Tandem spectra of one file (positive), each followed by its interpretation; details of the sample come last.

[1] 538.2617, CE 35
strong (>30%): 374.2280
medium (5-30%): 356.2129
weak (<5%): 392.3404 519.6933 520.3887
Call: Ranked ion formulas (unconfirmed): C19H44N3O12S+, score 0.29. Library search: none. Elutes at 65.7 min.

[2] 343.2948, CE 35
strong (>30%): 240.2542 241.2771
medium (5-30%): 325.3098 326.2686 [C19H36NO3+ (loss of NH3)]
Call: Ion formula probably C19H39N2O3+. Elutes at 65.8 min.

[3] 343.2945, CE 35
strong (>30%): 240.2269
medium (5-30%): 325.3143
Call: Ion formula probably C19H39N2O3+. Some main peaks are unassigned, so the spectrum may be mixed. Elutes at 65.9 min.

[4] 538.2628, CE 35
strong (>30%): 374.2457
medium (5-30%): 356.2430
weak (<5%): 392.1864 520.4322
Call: Ranked ion formulas (unconfirmed): C27H40NO10+, score 0.10. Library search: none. Elutes at 66.0 min.

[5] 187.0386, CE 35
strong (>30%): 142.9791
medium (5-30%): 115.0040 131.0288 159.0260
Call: Likely inorganic or metal-containing ion. This scan alone may not settle the call. The spectrum may be mixed. Elutes at 66.3 min.

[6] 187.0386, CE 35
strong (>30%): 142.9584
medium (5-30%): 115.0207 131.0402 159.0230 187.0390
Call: Likely inorganic or metal-containing ion. This scan alone may not settle the call. Elutes at 66.3 min.

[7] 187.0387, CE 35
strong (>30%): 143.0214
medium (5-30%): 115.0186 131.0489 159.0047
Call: Likely inorganic or metal-containing ion. This scan alone may not settle the call. The spectrum may be mixed. Elutes at 66.4 min.

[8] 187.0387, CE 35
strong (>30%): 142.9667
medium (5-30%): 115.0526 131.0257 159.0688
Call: Likely inorganic or metal-containing ion. This scan alone may not settle the call. The spectrum may be mixed. Elutes at 66.4 min.

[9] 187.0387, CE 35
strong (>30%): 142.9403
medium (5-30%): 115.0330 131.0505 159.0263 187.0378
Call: Likely inorganic or metal-containing ion. This scan alone may not settle the call. The spectrum may be mixed. Elutes at 66.4 min.

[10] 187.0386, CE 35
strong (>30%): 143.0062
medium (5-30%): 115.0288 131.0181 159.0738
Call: Likely inorganic or metal-containing ion. This scan alone may not settle the call. Elutes at 66.5 min.

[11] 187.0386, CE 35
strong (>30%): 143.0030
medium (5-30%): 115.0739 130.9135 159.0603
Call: Likely inorganic or metal-containing ion. This scan alone may not settle the call. Elutes at 66.5 min.

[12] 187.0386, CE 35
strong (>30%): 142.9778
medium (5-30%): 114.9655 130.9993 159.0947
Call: Likely inorganic or metal-containing ion. Elutes at 66.5 min.

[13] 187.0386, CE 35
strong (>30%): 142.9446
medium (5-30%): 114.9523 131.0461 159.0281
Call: Likely inorganic or metal-containing ion. Elutes at 66.6 min.

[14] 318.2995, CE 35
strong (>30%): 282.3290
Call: Ion formula probably C18H40NO3+. This scan alone may not settle the call. Some main peaks are unassigned, so the spectrum may be mixed. Elutes at 66.8 min.

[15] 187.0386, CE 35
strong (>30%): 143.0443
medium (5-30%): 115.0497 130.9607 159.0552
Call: Tentatively Psoralen, O=c1ccc2cc3ccoc3cc2o1 (C11H6O3, [M+H]+). Some main peaks are unassigned, so the spectrum may be mixed. The spectrum may be mixed. Elutes at 66.8 min.

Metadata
Listed for the study as a whole: Petroselinum crispum, blank sample
Mass spectrometer: LTQ-FT (Thermo Fisher Scientific)
Sample metadata: tissue: shoot; organism: Petroselinum crispum; cultivar: Paramount; treatment: cultivation shelf grown, 34S labeled
Project: LC-MS analysis of parsley
